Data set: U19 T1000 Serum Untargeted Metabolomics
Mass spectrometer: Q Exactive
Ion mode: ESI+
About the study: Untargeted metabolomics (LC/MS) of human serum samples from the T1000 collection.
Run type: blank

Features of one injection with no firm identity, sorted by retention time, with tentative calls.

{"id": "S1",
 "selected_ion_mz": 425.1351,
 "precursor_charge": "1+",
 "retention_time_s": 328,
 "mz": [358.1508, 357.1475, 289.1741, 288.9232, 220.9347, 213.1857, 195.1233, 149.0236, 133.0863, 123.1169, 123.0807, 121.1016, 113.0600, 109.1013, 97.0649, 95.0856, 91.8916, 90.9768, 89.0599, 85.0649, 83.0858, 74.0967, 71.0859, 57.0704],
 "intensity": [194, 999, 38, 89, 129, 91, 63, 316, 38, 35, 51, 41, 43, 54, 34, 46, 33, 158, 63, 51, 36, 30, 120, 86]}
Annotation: Fragments with one fitting formula: 109.1013 C8H13+, 89.0599 C4H9O2+, 85.0649 C5H9O+, 71.0859 C5H11+, 57.0704 C4H9+.

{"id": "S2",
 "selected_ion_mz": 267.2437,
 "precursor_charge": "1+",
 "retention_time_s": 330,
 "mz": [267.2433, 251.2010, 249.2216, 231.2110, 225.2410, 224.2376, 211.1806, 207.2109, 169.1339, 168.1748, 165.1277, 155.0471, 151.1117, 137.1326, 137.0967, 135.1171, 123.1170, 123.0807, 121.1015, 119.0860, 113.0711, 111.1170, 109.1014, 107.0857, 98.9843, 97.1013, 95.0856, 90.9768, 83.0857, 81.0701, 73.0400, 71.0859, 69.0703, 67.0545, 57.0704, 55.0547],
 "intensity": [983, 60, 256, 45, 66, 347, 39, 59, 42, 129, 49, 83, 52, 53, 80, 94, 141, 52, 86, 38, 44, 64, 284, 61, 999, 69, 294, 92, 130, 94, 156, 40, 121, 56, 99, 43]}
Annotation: Neutral losses: HNCO to 224.2376. Fragments with one fitting formula: 168.1748 C11H22N+, 137.1326 C10H17+, 137.0967 C9H13O+, 135.1171 C10H15+, 123.1170 C9H15+, 121.1015 C9H13+, 111.1170 C8H15+, 109.1014 C8H13+, 107.0857 C8H11+, 97.1013 C7H13+, 95.0856 C7H11+, 83.0857 C6H11+, 81.0701 C6H9+, 73.0400 C2H5N2O+, 69.0703 C5H9+, 67.0545 C5H7+, 57.0704 C4H9+.

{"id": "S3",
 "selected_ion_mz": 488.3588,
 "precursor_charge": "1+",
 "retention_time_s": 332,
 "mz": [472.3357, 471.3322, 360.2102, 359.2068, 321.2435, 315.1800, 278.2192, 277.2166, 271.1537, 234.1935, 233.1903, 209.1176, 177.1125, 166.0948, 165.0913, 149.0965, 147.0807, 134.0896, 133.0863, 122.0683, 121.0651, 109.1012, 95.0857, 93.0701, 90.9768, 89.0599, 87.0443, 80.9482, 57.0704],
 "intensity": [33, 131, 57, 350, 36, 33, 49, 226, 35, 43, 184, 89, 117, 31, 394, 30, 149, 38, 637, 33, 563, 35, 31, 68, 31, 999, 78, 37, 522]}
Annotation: Likely CC(C)(C)CC(C)(C)c1ccc(OCCOCCOCCOCCOCCOCCO)cc1 (C26H46O7, [M+NH4]+). Class: Benzene and substituted derivatives.
Assigned peaks: 471.3322: C26H47O7+ loss of NH3 | 359.2068: C18H31O7+ from *c1ccc(OCCOCCOCCOCCOCCOCCO)cc1 | 233.1903: C16H25O+ from *CCOc1ccc(C(C)(C)CC(C)(C)C)cc1 | 209.1176: C12H17O3+ | 165.0913: C10H13O2+ | 147.0807: C10H11O+ | 121.0651: C8H9O+ | 93.0701: C7H9+ | 87.0443: C4H7O2+ | 57.0704: C4H9+ from *C(C)(C)C
Candidates for C26H46O7 [M+NH4]+, with the chance of each: CC(C)(C)CC(C)(C)c1ccc(OCCOCCOCCOCCOCCOCCO)cc1: 0.77 | not listed: 0.23

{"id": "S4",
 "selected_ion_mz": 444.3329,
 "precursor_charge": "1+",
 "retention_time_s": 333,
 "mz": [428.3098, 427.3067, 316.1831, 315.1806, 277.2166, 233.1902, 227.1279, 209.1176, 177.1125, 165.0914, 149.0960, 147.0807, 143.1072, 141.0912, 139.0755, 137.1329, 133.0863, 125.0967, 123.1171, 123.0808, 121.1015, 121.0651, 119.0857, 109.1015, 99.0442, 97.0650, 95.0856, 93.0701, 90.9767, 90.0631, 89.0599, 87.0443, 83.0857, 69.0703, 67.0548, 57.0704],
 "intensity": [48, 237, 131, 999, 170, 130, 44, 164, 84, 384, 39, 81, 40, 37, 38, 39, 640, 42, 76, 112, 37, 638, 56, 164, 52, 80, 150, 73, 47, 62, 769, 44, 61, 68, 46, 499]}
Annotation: Likely CC(C)(C)CC(C)(C)c1ccc(OCCOCCOCCOCCOCCO)cc1 (C24H42O6, [M+NH4]+). Class: Benzene and substituted derivatives.
Assigned peaks: 427.3067: C24H43O6+ loss of NH3 | 315.1806: C16H27O6+ from *c1ccc(OCCOCCOCCOCCOCCO)cc1 | 233.1902: C16H25O+ from *CCOc1ccc(C(C)(C)CC(C)(C)C)cc1 | 227.1279: C12H19O4+ | 209.1176: C12H17O3+ | 165.0914: C10H13O2+ | 147.0807: C10H11O+ | 125.0967: C8H13O+ | 123.1171: C9H15+ | 121.0651: C8H9O+ | 119.0857: C9H11+ | 109.1015: C8H13+ | 99.0442: C5H7O2+ | 97.0650: C6H9O+ | 95.0856: C7H11+ | 93.0701: C7H9+ | 87.0443: C4H7O2+ | 83.0857: C6H11+ | 69.0703: C5H9+ | 67.0548: C5H7+ | 57.0704: C4H9+ from *C(C)(C)C
Candidates for C24H42O6 [M+NH4]+, with the chance of each: CC(C)(C)CC(C)(C)c1ccc(OCCOCCOCCOCCOCCO)cc1: 0.75 | not listed: 0.25

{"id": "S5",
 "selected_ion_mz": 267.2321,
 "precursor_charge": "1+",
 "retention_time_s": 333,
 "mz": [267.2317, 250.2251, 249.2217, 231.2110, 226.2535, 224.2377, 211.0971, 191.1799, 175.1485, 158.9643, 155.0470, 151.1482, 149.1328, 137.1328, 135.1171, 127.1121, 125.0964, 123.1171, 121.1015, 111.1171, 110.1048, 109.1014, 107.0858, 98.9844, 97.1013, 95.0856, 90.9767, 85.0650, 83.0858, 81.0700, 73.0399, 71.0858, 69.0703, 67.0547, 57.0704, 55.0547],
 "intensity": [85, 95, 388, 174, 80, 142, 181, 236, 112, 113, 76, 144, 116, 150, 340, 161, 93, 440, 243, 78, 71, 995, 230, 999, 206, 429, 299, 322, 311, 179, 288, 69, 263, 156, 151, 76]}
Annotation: Ion C17H31O2+, likely [M+H]+ of C17H30O2; structure open.
Assigned peaks: 267.2317: C17H31O2+ (precursor) | 249.2217: C17H29O+ loss of H2O | 231.2110: C17H27+ loss of 2 H2O | 191.1799: C14H23+ loss of C3H8O2 | 151.1482: C11H19+ | 149.1328: C11H17+ | 137.1328: C10H17+ | 135.1171: C10H15+ | 127.1121: C8H15O+ | 125.0964: C8H13O+ | 123.1171: C9H15+ | 121.1015: C9H13+ | 111.1171: C8H15+ | 109.1014: C8H13+ | 107.0858: C8H11+ | 97.1013: C7H13+ | 95.0856: C7H11+ | 85.0650: C5H9O+ | 83.0858: C6H11+ | 81.0700: C6H9+ | 71.0858: C5H11+ | 69.0703: C5H9+ | 67.0547: C5H7+ | 57.0704: C4H9+ | 55.0547: C4H7+

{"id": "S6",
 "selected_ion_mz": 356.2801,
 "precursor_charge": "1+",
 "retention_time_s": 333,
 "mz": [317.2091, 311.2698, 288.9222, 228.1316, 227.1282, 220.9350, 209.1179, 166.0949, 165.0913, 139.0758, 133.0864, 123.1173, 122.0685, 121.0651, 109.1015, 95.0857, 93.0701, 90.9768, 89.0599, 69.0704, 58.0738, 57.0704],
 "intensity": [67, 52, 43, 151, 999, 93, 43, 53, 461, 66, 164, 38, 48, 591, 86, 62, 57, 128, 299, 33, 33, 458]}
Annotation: Likely CC(C)(C)CC(C)(C)c1ccc(OCCOCCOCCO)cc1 (C20H34O4, [M+NH4]+). Class: Benzene and substituted derivatives.
Assigned peaks: 227.1282: C12H19O4+ from *c1ccc(OCCOCCOCCO)cc1 | 165.0913: C10H13O2+ | 139.0758: C8H11O2+ | 121.0651: C8H9O+ | 109.1015: C8H13+ | 95.0857: C7H11+ | 93.0701: C7H9+ | 57.0704: C4H9+ from *C(C)(C)C
Candidates for C20H34O4 [M+NH4]+, with the chance of each: CC(C)(C)CC(C)(C)c1ccc(OCCOCCOCCO)cc1: 0.71 | not listed: 0.29

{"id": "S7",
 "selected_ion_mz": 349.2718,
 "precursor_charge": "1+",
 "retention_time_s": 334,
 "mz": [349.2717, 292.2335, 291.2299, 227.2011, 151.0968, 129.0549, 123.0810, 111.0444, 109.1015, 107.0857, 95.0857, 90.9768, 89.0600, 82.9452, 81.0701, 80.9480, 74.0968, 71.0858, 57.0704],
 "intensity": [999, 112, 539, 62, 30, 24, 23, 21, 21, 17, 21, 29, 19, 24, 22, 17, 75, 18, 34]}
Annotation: Tentative composition C20H38NaO3+. This ion alone may not settle the call.
Assigned peaks: 349.2717: C20H38NaO3+ (precursor) | 291.2299: C17H32NaO2+ loss of C3H6O | 227.2011: C14H27O2+ | 129.0549: C6H9O3+ | 81.0701: C6H9+ | 57.0704: C4H9+

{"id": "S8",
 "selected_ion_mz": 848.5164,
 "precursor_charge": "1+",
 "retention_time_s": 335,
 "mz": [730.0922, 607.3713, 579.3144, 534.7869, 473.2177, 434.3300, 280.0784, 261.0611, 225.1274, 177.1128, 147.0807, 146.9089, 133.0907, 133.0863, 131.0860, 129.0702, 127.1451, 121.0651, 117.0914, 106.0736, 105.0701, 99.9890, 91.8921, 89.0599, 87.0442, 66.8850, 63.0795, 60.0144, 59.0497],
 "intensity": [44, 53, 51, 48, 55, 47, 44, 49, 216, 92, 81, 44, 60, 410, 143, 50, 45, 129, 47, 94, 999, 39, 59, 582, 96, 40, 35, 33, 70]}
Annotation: Tentative composition C46H74NO13+.
Assigned peaks: 607.3713: C30H55O12+ | 473.2177: C26H33O8+ | 261.0611: C10H13O8+ | 225.1274: C16H17O+ | 147.0807: C10H11O+ | 131.0860: C10H11+ | 129.0702: C10H9+ | 121.0651: C8H9O+ | 117.0914: C6H13O2+ | 105.0701: C8H9+ | 87.0442: C4H7O2+ | 59.0497: C3H7O+
Candidates for C46H70O13 [M+NH4]+, with the chance of each: CC(OCCOCCOCCOCCOCCOCCOCCOCCOCCOCCOCCOCCOc1ccc(C(C)c2ccccc2)cc1)c1ccccc1 (in silico): 0.11 | not listed: 0.89
